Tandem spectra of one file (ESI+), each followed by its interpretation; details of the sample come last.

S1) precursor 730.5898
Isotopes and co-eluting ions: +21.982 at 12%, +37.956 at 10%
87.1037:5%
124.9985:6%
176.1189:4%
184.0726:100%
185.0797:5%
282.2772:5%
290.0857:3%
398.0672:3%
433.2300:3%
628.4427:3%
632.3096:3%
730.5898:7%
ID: Tentatively the lipid SM 36:2;O2 (C41H81N2O6P, [M+H]+). What was isolated is the M+1 isotope of that ion. Estimated probability 0.67. It comes off at 801 s. Collision energy 20.

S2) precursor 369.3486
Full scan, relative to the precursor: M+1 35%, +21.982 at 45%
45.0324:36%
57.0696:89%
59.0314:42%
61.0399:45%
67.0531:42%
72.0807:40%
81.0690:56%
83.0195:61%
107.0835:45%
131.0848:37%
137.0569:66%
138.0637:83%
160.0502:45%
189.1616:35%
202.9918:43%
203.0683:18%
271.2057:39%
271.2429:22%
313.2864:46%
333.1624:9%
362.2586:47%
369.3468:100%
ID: Losses from the precursor: C4H8 to 313.2864. Small ions: 131.0848 C10H11+, 81.0690 C6H9+, 72.0807 C4H10N+, 57.0696 C4H9+. Formula: undetermined. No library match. It comes off at 800 s. Collision energy 20.

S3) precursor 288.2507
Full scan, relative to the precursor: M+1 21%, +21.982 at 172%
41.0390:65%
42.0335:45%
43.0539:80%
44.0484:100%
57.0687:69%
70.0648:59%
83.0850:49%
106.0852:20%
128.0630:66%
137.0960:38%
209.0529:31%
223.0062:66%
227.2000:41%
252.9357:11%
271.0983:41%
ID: Composition C16H34NO3+; not identified further. A better scan would help confirm this. Estimated probability 0.94. It comes off at 798 s. Collision energy 20.
Peak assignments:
- m/z 227.2000 C14H27O2+ loss of C2H7NO
- m/z 137.0960 C9H13O+
- m/z 106.0852 C4H12NO2+
- m/z 83.0850 C6H11+
- m/z 70.0648 C4H8N+
- m/z 57.0687 C4H9+
- m/z 44.0484 C2H6N+
- m/z 43.0539 C3H7+
- m/z 42.0335 C2H4N+
- m/z 41.0390 C3H5+

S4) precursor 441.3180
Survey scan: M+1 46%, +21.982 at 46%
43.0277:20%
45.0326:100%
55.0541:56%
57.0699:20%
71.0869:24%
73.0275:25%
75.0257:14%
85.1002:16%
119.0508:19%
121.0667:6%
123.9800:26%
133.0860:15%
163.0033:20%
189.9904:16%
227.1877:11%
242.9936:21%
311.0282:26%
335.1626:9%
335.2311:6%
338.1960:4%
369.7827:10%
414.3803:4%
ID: Small ions: 133.0860 C6H13O3+, 73.0275 C3H5O2+, 57.0699 C4H9+, 55.0541 C4H7+. Formula: undetermined. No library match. It comes off at 800 s. Collision energy 20.

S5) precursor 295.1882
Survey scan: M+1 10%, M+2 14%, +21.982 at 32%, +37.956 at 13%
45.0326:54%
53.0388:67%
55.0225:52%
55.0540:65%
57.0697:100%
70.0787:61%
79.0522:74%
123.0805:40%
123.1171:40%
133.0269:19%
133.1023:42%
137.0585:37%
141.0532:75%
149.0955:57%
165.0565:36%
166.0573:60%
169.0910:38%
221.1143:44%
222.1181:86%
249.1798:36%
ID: Small ions: 149.0955 C10H13O+, 57.0697 C4H9+, 55.0540 C4H7+, 53.0388 C4H5+. Formula: undetermined. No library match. It comes off at 800 s. Collision energy 20.

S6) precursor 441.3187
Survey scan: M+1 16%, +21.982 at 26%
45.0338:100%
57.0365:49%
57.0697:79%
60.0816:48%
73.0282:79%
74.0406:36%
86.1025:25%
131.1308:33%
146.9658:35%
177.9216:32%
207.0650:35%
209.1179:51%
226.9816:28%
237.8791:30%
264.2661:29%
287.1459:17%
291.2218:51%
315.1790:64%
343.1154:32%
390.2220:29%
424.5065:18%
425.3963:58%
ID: Small ions: 73.0282 C3H5O2+, 57.0697 C4H9+, 45.0338 C2H5O+. Formula: undetermined. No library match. It comes off at 803 s. Collision energy 20.

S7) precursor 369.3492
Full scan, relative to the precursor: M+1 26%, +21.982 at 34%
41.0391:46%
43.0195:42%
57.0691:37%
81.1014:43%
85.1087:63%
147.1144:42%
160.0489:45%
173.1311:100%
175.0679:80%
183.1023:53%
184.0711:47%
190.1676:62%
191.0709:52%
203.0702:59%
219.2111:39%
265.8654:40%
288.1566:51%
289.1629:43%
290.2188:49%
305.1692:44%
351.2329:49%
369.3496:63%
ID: Small ions: 57.0691 C4H9+. Formula: undetermined. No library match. It comes off at 801 s. Collision energy 20.

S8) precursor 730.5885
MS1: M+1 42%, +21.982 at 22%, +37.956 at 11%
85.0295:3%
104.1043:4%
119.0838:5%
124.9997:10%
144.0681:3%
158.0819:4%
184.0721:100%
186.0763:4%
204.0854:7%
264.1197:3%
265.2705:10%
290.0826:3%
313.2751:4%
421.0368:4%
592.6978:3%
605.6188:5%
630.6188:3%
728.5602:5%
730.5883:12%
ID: Tentatively the lipid SM 36:2;O2 (C41H81N2O6P, [M+H]+). What was isolated is the M+1 isotope of that ion. Estimated probability 0.67. It comes off at 804 s. Collision energy 20.

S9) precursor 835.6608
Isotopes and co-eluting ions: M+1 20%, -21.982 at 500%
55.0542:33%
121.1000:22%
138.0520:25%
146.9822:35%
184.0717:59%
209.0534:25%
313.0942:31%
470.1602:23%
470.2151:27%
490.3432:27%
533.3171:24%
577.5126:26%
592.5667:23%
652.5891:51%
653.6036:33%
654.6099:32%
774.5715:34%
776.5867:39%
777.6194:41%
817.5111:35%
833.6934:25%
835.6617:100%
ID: Composition C47H93N2NaO6P+; not identified further. This ion alone may not settle the call. It comes off at 803 s. Collision energy 20.

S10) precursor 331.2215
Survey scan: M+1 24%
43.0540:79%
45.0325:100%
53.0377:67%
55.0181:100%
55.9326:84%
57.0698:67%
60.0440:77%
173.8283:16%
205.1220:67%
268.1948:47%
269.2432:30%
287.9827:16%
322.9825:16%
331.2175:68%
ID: Small ions: 60.0440 C2H6NO+, 57.0698 C4H9+, 55.0181 C3H3O+, 43.0540 C3H7+. Formula: undetermined. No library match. It comes off at 801 s. Collision energy 20.

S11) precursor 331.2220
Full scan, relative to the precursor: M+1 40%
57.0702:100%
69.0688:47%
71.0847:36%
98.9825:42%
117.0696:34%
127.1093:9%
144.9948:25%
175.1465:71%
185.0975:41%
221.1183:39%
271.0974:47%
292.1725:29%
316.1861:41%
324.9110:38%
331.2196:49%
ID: Small ions: 117.0696 C9H9+, 71.0847 C5H11+, 57.0702 C4H9+. Formula: undetermined. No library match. It comes off at 804 s. Collision energy 20.

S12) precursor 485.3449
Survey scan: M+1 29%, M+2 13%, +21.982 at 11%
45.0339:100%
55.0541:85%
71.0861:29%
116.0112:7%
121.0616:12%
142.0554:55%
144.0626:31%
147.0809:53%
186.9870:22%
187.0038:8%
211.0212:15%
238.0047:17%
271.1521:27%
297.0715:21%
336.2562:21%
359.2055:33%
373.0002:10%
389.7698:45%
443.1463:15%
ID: Tentative composition C27H49O7+. A better scan would help confirm this. It comes off at 802 s. Collision energy 20.

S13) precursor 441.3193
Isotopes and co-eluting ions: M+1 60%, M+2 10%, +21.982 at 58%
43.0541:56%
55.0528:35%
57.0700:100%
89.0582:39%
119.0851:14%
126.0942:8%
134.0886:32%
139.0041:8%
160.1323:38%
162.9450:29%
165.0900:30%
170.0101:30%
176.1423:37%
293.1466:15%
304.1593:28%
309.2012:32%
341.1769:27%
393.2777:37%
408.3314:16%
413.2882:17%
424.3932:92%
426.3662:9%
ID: Losses from the precursor: C2H4 to 413.2882. Small ions: 160.1323 C8H18NO2+, 119.0851 C9H11+, 57.0700 C4H9+, 43.0541 C3H7+. Formula: undetermined. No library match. It comes off at 801 s. Collision energy 20.

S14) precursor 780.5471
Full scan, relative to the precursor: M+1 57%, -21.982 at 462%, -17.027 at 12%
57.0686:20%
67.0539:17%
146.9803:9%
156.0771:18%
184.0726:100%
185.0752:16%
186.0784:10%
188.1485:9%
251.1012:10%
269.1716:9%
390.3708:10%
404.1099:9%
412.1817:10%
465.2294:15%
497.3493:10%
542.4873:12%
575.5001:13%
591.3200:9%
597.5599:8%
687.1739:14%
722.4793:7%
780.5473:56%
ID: Tentative composition C44H79NO8P+. A better scan would help confirm this. Estimated probability 0.71. It comes off at 802 s. Collision energy 20.
Peak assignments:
- m/z 780.5473 precursor
- m/z 597.5599 C41H73O2+
- m/z 575.5001 C37H67O4+
- m/z 390.3708 C26H48NO+
- m/z 184.0726 C5H15NO4P+
- m/z 156.0771 C4H15NO3P+
- m/z 67.0539 C5H7+

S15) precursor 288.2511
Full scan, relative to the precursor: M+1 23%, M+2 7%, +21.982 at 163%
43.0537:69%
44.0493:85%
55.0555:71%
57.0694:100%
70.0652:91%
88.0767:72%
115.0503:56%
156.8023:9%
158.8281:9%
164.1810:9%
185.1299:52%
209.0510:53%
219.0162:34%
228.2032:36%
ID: Composition C16H34NO3+; not identified further. A better scan would help confirm this. It comes off at 798 s. Collision energy 20.

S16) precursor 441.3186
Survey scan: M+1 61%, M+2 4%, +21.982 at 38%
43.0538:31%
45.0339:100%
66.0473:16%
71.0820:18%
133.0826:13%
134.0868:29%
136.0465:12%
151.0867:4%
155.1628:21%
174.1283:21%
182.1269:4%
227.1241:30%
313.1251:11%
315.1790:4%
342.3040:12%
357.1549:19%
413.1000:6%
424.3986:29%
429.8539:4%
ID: Small ions: 45.0339 C2H5O+, 43.0538 C3H7+. Formula: undetermined. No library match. It comes off at 803 s. Collision energy 20.

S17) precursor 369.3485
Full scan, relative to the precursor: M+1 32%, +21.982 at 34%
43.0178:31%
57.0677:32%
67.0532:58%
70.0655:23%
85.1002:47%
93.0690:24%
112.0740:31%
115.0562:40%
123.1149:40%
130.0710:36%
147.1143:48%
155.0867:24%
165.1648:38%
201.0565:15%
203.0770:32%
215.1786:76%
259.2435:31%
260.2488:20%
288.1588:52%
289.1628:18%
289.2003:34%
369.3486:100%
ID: Small ions: 93.0690 C7H9+, 43.0178 C2H3O+. Formula: undetermined. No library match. It comes off at 803 s. Collision energy 20.

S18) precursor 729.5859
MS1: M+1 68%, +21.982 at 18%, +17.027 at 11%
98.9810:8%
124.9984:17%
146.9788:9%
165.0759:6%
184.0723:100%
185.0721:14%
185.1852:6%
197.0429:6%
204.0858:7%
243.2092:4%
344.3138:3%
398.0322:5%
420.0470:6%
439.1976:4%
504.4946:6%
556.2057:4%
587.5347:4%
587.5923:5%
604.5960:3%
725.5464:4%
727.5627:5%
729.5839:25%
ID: Probably SM 36:2;O2, C41H81N2O6P, as [M+H]+. Estimated probability 0.74. It comes off at 797 s. Collision energy 20.
Peak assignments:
- m/z 729.5839 precursor
- m/z 243.2092 C18H27+
- m/z 184.0723 C5H15NO4P+

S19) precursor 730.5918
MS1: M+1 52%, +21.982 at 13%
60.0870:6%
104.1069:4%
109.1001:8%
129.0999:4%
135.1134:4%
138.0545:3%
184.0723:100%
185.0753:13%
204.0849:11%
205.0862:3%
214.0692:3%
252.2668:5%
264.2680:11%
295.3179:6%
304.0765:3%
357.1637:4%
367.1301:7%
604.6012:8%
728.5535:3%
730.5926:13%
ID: Tentatively the lipid SM 36:2;O2 (C41H81N2O6P, [M+H]+). What was isolated is the M+1 isotope of that ion. Estimated probability 0.69. It comes off at 802 s. Collision energy 20.

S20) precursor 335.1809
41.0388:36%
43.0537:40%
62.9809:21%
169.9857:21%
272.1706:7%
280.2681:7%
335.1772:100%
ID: Small ions: 43.0537 C3H7+, 41.0388 C3H5+. Formula: undetermined. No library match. The spectrum may be mixed. It comes off at 800 s. Collision energy 20.

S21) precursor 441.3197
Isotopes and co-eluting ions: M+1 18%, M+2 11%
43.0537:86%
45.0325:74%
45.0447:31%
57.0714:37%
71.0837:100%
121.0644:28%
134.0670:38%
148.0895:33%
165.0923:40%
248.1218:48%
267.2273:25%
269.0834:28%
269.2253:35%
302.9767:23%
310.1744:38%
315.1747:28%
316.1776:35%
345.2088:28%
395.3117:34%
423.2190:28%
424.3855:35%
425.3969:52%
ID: Small ions: 121.0644 C8H9O+, 43.0537 C3H7+. Formula: undetermined. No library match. It comes off at 802 s. Collision energy 20.

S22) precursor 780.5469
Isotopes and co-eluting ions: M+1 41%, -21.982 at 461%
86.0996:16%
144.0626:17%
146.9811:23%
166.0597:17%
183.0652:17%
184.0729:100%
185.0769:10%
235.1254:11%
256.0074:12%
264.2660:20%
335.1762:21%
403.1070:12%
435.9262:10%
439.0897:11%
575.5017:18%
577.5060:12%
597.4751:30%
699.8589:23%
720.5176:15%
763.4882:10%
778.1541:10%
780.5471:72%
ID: Tentative composition C42H80NNaO8P+. Estimated probability 0.52. It comes off at 801 s. Collision energy 20.
Peak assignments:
- m/z 780.5471 precursor
- m/z 575.5017 C37H67O4+
- m/z 264.2660 C16H35NNa+
- m/z 183.0652 C9H11O4+
- m/z 146.9811 C2H5NaO4P+
- m/z 144.0626 C4H11NNaO3+

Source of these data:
Sample origin: Homo sapiens
MS platform: Bruker TIMS tof MS
Preparation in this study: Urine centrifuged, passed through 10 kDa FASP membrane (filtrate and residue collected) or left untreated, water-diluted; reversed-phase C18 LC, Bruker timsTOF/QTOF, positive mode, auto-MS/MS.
Sample metadata: extract: FASP residue (concentrate); material: urine; chromatography: Reversed phase; Bruker Intensity Solo 1.8 C18-2 (2.1 × 100 mm 1.8 μm 90 Å)
Study: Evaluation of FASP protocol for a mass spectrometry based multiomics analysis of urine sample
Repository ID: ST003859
